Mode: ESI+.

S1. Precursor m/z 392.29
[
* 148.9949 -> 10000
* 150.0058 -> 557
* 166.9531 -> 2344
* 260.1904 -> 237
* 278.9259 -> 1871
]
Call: Reads as siloxane background ion. A better scan would help confirm this. Confidence 0.93. Observed at 0.2 min.

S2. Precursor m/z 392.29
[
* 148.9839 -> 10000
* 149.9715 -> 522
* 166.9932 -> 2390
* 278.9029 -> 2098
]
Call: Reads as siloxane background ion. A better scan would help confirm this. Confidence 0.93. Observed at 0.2 min.

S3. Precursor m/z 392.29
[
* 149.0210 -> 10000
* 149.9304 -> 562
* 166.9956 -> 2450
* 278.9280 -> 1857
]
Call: Reads as siloxane background ion. A better scan would help confirm this. Confidence 0.93. Observed at 0.2 min.

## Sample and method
Source: Thalassiosira pseudonana
Acquired on: Thermo Scientific LTQ FT Ultra
Preparation in this study: Extracts reconstituted in 90:10 water:acetonitrile; reverse-phase Synergi Fusion-RP column; LTQ FT Ultra, ESI positive, m/z 100-1000.
Extract: 90:10 water:acetonitrile
Method: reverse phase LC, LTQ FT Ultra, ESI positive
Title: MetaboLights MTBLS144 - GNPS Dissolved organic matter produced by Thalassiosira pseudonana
